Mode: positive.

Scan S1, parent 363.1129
major (> 30 %): 156.0116 [C6H6NO2S+]	194.0819 [C10H12NO3+ (loss of C6H7N3OS)]
moderate (10–30 %): 108.0446 [C6H6NO+]	152.0708 [C8H10NO2+]	166.0865 [C9H12NO2+ (loss of C7H7N3O2S)]	363.1126 [C16H19N4O4S+ precursor]
minor (≤ 10 %): 81.0339 [C5H5O+]	84.0810	92.0496 [C6H6N+]	120.0811	157.0148	191.0816 [C10H11N2O2+ (loss of C6H8N2O2S)]	195.0848	208.1085 [C10H14N3O2+ (loss of C6H5NO2S)]	263.1397	275.1388 [C15H19N2O3+ (loss of CN2OS)]	303.1341 [C16H19N2O4+ (loss of N2S)]	345.1458
Annotation: Ion formula probably C16H19N4O4S+. Estimated probability 0.57. RT 2.8 min.

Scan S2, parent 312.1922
major (> 30 %): 120.0811 [C8H10N+ (loss of C7H16N2O4)]	207.1133 [C11H15N2O2+ (loss of C4H11NO2)]
moderate (10–30 %): 165.1026 [C9H13N2O+ (loss of C6H13NO3)]	225.1234 [C11H17N2O3+ (loss of C4H9NO)]
minor (≤ 10 %): 81.0337	86.0967	91.8890	121.0844	146.0605	149.0600	149.0960	166.0864 [C9H12NO2+ (loss of C6H14N2O2)]	166.1058	208.1168	249.1237 [C13H17N2O3+ (loss of C2H9NO)]	267.1341 [C13H19N2O4+ (loss of C2H7N)]
Annotation: C15H26N3O4+; most likely C15H22N2O4 as [M+NH4]+. No structure assigned. Estimated probability 0.84. RT 2.8 min.

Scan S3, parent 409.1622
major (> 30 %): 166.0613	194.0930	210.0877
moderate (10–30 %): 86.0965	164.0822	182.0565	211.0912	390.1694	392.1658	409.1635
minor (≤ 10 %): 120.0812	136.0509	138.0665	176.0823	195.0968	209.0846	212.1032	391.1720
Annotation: Low-mass fragments fit 86.0965 C5H12N+. No confident formula. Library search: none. RT 2.8 min.

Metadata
Sample origin: Homo sapiens
Acquired on: Q Exactive
Preparation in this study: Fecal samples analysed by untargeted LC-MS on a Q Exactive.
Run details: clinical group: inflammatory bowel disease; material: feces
Study: IBD Stool Samples Metabolomics
Repository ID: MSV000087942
